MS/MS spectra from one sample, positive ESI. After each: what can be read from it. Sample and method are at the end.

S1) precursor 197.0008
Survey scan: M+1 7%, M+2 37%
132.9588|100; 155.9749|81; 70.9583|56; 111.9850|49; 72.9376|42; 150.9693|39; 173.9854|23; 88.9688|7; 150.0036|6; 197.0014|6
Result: Likely inorganic or metal-containing ion. Confidence 0.80. RT 380 s. CE 35.

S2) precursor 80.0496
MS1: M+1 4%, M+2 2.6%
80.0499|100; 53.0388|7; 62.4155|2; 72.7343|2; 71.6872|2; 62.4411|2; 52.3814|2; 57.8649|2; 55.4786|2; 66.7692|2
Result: Ion formula C5H6N+; adduct and structure open. This scan alone may not settle the call. RT 392 s. CE 35.

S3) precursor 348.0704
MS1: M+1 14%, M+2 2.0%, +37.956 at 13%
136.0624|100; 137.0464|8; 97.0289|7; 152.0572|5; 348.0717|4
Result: [M+H]+ of C10H14N5O7P, probably adenosine 5'-monophosphate, Nc1ncnc2c1ncn2C1OC(COP(=O)(O)O)C(O)C1O. Likely class: Purine nucleotides. Confidence 0.81. RT 378 s. CE 35.
Ranked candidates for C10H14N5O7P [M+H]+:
- 0.81 adenosine 5'-monophosphate, Nc1ncnc2c1ncn2C1OC(COP(=O)(O)O)C(O)C1O
- 0.03 3'-AMP, Nc1ncnc2c1ncn2C1OC(CO)C(OP(=O)(O)O)C1O
- 0.16 not listed
Assigned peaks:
- 348.0717: precursor
- 152.0572: C5H6N5O+ (loss of C5H9O6P)
- 137.0464: C5H5N4O+
- 136.0624: C5H6N5+ protonated adenine
- 97.0289: C5H5O2+

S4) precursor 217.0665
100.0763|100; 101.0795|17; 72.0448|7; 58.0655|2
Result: Likely formula C5H14NO6P ([M+H]+, ion C5H15NO6P+). What was isolated is the M+1 isotope of that ion. Confidence 0.79. The spectrum may be mixed. RT 385 s. CE 35.

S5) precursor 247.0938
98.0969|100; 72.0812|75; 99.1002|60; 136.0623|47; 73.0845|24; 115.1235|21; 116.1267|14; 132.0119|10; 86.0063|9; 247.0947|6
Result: Ion formula C10H11N6O2+; adduct and structure open. This scan alone may not settle the call. Some main peaks are unassigned, so the spectrum may be mixed. The spectrum may be mixed. RT 388 s. CE 35.

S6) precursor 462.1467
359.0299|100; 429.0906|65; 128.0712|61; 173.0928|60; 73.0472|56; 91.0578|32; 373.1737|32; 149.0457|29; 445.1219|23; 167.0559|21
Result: Likely siloxane background ion. Confidence 0.95. The spectrum may be mixed. RT 390 s. CE 35.

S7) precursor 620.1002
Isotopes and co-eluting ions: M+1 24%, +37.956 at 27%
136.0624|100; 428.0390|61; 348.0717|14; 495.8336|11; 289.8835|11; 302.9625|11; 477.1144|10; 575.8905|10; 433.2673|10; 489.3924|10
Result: [M+H]+ of C17H27N5O16P2; probably ADP-glycero-manno-heptose, Nc1ncnc2c1ncn2C1OC(COP(=O)(O)OP(=O)(O)OC2OC(C(O)CO)C(O)C(O)C2O)C(O)C1O or a near isomer. Confidence 0.76. RT 376 s. CE 35.
Ranked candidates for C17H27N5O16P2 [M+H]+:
- 0.76 ADP-glycero-manno-heptose, Nc1ncnc2c1ncn2C1OC(COP(=O)(O)OP(=O)(O)OC2OC(C(O)CO)C(O)C(O)C2O)C(O)C1O
- 0.24 not listed
Assigned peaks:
- 136.0624: C5H6N5+

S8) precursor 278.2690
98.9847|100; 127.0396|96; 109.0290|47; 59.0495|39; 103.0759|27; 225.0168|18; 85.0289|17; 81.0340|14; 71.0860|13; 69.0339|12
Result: Best ion formula, uncertain: C15H36NO3+. The spectrum may be mixed. RT 382 s. CE 35.

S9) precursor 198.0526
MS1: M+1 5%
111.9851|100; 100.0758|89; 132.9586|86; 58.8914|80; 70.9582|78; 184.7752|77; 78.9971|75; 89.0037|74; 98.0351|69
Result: Best ion formula, uncertain: C5H13NO5P+. Another ion of the same compound would help confirm this. Some main peaks are unassigned, so the spectrum may be mixed. RT 384 s. CE 35.

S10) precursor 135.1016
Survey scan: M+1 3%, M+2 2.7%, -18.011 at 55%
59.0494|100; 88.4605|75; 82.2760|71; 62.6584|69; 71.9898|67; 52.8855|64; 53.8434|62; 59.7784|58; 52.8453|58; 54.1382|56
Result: Ion formula C6H15O3+; adduct and structure open. This scan alone may not settle the call. Some main peaks are unassigned, so the spectrum may be mixed. RT 388 s. CE 35.

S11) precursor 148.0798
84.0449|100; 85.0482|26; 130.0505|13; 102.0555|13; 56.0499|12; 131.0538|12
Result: [M+H]+ of C5H10N2O3, probably Glutamine, NC(=O)CCC(N)C(=O)O. What was isolated is the M+1 isotope of that ion. Confidence 0.85. The spectrum may be mixed. RT 381 s. CE 35.

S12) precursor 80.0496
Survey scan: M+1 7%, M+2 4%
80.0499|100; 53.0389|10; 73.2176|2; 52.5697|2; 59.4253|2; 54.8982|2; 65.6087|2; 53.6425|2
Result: Ion formula C5H6N+; adduct and structure open. This scan alone may not settle the call. RT 381 s. CE 35.

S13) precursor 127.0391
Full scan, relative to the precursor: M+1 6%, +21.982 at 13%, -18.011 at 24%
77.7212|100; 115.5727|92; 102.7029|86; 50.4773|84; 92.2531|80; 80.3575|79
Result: Ion formula C6H7O3+; adduct and structure open. May be an in-source fragment. Some main peaks are unassigned, so the spectrum may be mixed. RT 385 s. CE 35.

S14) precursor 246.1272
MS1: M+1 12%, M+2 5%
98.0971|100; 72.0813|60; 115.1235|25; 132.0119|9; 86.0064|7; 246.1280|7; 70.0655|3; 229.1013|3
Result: Best ion formula, uncertain: C10H20N3O2S+. Confidence 0.68. RT 387 s. CE 35.
Assigned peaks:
- 246.1280: precursor
- 132.0119: C4H6NO2S+ (loss of C6H14N2)
- 115.1235: C6H15N2+ (loss of C4H5NO2S)
- 98.0971: C6H12N+ (loss of C4H8N2O2S)
- 86.0064: C3H4NS+ (loss of C7H16N2O2)
- 72.0813: C4H10N+ (loss of C6H10N2O2S)

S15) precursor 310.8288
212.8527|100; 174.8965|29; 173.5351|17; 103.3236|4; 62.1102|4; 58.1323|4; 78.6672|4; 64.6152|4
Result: Likely inorganic or metal-containing ion. This scan alone may not settle the call. Confidence 0.78. RT 390 s. CE 35.

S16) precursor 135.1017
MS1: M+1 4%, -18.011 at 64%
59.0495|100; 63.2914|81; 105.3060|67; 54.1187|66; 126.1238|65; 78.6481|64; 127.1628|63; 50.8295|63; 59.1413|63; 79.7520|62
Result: Likely formula C6H14O3 ([M+H]+, ion C6H15O3+). Some main peaks are unassigned, so the spectrum may be mixed. RT 393 s. CE 35.

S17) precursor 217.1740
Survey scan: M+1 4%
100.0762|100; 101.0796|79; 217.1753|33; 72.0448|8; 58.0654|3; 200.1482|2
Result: Tentatively N-[3-(3-acetamidopropylamino)propyl]acetamide, CC(=O)NCCCNCCCNC(C)=O (C10H21N3O2, [M+H]+). What was isolated is the M+1 isotope of that ion. Confidence 0.60. RT 386 s. CE 35.

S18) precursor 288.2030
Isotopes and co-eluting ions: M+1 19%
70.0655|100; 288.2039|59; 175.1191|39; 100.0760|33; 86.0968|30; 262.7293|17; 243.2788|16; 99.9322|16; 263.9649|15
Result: Best ion formula, uncertain: C12H26N5O3+. Confidence 0.73. RT 376 s. CE 35.
Assigned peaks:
- 288.2039: precursor
- 175.1191: C6H15N4O2+ (loss of C6H11NO)
- 100.0760: C5H10NO+ (loss of C7H16N4O2)
- 86.0968: C5H12N+
- 70.0655: C4H8N+

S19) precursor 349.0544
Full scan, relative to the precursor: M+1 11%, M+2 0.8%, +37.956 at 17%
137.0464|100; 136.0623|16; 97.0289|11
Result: Tentatively Inosine-5'-monophosphate, O=c1nc[nH]c2c1ncn2C1OC(COP(=O)(O)O)C(O)C1O (C10H13N4O8P, [M+H]+). Confidence 0.68. RT 375 s. CE 35.
Ranked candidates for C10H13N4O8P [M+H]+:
- 0.68 Inosine-5'-monophosphate, O=c1nc[nH]c2c1ncn2C1OC(COP(=O)(O)O)C(O)C1O
- 0.32 not listed
Assigned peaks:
- 137.0464: C5H5N4O+
- 97.0289: C5H5O2+

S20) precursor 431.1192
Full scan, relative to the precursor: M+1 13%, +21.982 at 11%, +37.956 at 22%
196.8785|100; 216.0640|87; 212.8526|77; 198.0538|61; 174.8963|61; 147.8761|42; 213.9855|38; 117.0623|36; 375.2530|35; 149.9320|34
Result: Best ion formula, uncertain: C10H29N2O12P2+. This scan alone may not settle the call. Some main peaks are unassigned, so the spectrum may be mixed. RT 386 s. CE 35.

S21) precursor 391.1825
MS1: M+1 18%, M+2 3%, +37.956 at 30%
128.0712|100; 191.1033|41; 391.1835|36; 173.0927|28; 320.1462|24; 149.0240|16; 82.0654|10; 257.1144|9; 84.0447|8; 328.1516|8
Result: [M+H]+ of C15H26N4O8; a weak lead is alanyl-gamma-glutamyl-meso-diaminopimelic acid, CC(N)C(=O)NC(CCC(=O)NC(CCCC(N)C(=O)O)C(=O)O)C(=O)O or something close to it. Confidence 0.63. RT 389 s. CE 35.
Ranked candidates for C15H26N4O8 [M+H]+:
- 0.63 alanyl-gamma-glutamyl-meso-diaminopimelic acid, CC(N)C(=O)NC(CCC(=O)NC(CCCC(N)C(=O)O)C(=O)O)C(=O)O
- 0.37 not listed
Assigned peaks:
- 391.1835: precursor
- 328.1516: C14H22N3O6+ (loss of CH5NO2)
- 320.1462: C12H22N3O7+ (loss of C3H5NO)
- 257.1144: C11H17N2O5+ (loss of C4H10N2O3)
- 191.1033: C7H15N2O4+
- 173.0927: C7H13N2O3+
- 149.0240: C8H5O3+
- 128.0712: C6H10NO2+
- 84.0447: C4H6NO+
- 82.0654: C5H8N+

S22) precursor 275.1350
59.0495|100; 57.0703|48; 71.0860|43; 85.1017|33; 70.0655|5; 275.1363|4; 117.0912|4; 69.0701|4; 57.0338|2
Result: Likely formula C10H18N4O5 ([M+H]+, ion C10H19N4O5+). This scan alone may not settle the call. Confidence 0.93. The spectrum may be mixed. RT 378 s. CE 35.
Assigned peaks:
- 275.1363: precursor
- 117.0912: C6H13O2+ (loss of C4H6N4O3)
- 85.1017: C6H13+ (loss of C4H6N4O5)
- 71.0860: C5H11+
- 70.0655: C4H8N+
- 59.0495: C3H7O+
- 57.0703: C4H9+

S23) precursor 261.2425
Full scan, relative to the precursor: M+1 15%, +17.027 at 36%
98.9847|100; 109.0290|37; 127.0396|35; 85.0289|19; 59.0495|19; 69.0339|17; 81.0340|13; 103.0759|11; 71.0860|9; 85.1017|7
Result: Ion formula C15H33O3+; adduct and structure open. This scan alone may not settle the call. RT 382 s. CE 35.

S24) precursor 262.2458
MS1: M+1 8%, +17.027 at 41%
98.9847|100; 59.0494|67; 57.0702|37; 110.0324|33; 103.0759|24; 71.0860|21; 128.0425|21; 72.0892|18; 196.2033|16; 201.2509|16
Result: Ion formula C15H33O3+; adduct and structure open. What was isolated is the M+1 isotope of that ion. RT 383 s. CE 35.

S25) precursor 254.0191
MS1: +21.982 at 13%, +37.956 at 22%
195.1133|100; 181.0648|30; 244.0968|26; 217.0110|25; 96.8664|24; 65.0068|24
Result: Best ion formula, uncertain: C5H14KNO6P+. Another ion of the same compound would help confirm this. Some main peaks are unassigned, so the spectrum may be mixed. RT 390 s. CE 35.

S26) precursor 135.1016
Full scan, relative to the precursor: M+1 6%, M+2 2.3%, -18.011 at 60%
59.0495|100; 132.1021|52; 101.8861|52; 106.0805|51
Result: Likely formula C6H14O3 ([M+H]+, ion C6H15O3+). RT 376 s. CE 35.

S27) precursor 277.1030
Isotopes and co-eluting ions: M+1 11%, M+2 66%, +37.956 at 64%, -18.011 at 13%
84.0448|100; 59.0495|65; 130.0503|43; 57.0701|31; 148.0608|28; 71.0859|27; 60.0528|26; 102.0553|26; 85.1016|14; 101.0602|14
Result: Likely formula C10H16N2O7 ([M+H]+, ion C10H17N2O7+). Likely class: Carboxylic acids and derivatives. This scan alone may not settle the call. Confidence 0.91. RT 376 s. CE 35.
Ranked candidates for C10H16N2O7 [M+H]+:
- 0.20 .gamma.-Glutamyl-L-glutamic Acid, NC(CCC(=O)NC(CCC(=O)O)C(=O)O)C(=O)O
- 0.07 Glu-glu, NC(CCC(=O)O)C(=O)NC(CCC(=O)O)C(=O)O
- 0.73 not listed
Assigned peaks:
- 148.0608: C5H10NO4+ (loss of C5H7NO3)
- 130.0503: C5H8NO3+ (loss of C5H9NO4)
- 102.0553: C4H8NO2+ (loss of C6H9NO5)
- 101.0602: C5H9O2+ (loss of C5H8N2O5)
- 85.1016: C6H13+ (loss of C4H4N2O7)
- 84.0448: C4H6NO+ (loss of C6H11NO6)
- 71.0859: C5H11+
- 59.0495: C3H7O+
- 57.0701: C4H9+

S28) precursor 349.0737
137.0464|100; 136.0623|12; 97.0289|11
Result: [M+H]+ of C10H14N5O7P; a weak lead is adenosine 5'-monophosphate, Nc1ncnc2c1ncn2C1OC(COP(=O)(O)O)C(O)C1O or something close to it. What was isolated is the M+1 isotope of that ion. Confidence 0.55. The spectrum may be mixed. RT 374 s. CE 35.

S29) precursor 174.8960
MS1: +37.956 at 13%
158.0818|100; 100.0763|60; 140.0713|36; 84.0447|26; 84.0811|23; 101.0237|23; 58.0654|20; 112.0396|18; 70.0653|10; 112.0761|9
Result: No formula scored well. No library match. RT 386 s. CE 35.

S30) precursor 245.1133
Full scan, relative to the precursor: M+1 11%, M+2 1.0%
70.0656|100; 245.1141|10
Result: [M+H]+ of C10H16N2O5; a weak lead is Prolylglutamic acid, O=C(O)CCC(NC(=O)C1CCCN1)C(=O)O or something close to it. Likely class: Carboxylic acids and derivatives. This scan alone may not settle the call. Confidence 0.68. RT 375 s. CE 35.
Ranked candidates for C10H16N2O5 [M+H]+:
- 0.68 Prolylglutamic acid, O=C(O)CCC(NC(=O)C1CCCN1)C(=O)O
- 0.32 not listed
Assigned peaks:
- 245.1141: precursor
- 70.0656: C4H8N+ (loss of C6H9NO5)

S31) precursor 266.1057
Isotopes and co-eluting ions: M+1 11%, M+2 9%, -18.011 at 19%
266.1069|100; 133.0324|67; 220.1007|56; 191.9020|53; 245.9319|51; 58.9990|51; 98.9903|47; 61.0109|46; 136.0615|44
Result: Likely formula C10H19NO5S ([M+H]+, ion C10H20NO5S+). Likely class: Carboxylic acids and derivatives. This scan alone may not settle the call. Confidence 0.90. RT 392 s. CE 35.
Assigned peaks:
- 266.1069: precursor
- 220.1007: C9H18NO3S+ (loss of CH2O2)
- 136.0615: C4H10NO4+ (loss of C6H10OS)
- 133.0324: C5H9O2S+ (loss of C5H11NO3)
- 98.9903: C4H3OS+ (loss of C6H17NO4)
- 61.0109: C2H5S+

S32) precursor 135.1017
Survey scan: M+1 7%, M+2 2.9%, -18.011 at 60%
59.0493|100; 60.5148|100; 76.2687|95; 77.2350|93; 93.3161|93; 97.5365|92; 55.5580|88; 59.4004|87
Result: Ion formula C6H15O3+; adduct and structure open. This scan alone may not settle the call. Some main peaks are unassigned, so the spectrum may be mixed. RT 381 s. CE 35.

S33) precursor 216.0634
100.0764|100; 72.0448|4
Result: Likely formula C5H14NO6P ([M+H]+, ion C5H15NO6P+). Confidence 0.85. The spectrum may be mixed. RT 387 s. CE 35.
Ranked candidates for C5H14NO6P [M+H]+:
- 0.39 CC(NCCOP(=O)(O)O)C(O)O
- 0.19 glycerol-3-phosphoethanolamine, NCCOP(=O)(O)OCC(O)CO
- 0.03 glycerylphosphorylethanolamine, O=P(O)(O)N(CCO)CC(O)CO
- 0.39 not listed
Assigned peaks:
- 100.0764: C5H10NO+ (loss of H5O5P)

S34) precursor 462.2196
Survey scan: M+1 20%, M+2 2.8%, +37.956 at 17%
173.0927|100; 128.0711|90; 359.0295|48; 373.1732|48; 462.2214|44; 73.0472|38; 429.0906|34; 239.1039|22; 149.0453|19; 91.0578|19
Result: [M+H]+ of C18H31N5O9; a weak lead is Ala-gamma-Glu-meso-Dap-Ala, CC(N)C(=O)NC(CCC(=O)NC(CCCC(N)C(=O)O)C(=O)NC(C)C(=O)O)C(=O)O or something close to it. Confidence 0.68. RT 387 s. CE 35.
Ranked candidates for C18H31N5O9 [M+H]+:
- 0.68 Ala-gamma-Glu-meso-Dap-Ala, CC(N)C(=O)NC(CCC(=O)NC(CCCC(N)C(=O)O)C(=O)NC(C)C(=O)O)C(=O)O
- 0.32 not listed
Assigned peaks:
- 462.2214: precursor
- 373.1732: C15H25N4O7+ (loss of C3H7NO2)
- 239.1039: C11H15N2O4+
- 173.0927: C7H13N2O3+
- 149.0453: C5H9O5+
- 128.0711: C6H10NO2+

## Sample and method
Organism: Vibrio cholerae
MS platform: Thermo Fusion Orbitrap
Run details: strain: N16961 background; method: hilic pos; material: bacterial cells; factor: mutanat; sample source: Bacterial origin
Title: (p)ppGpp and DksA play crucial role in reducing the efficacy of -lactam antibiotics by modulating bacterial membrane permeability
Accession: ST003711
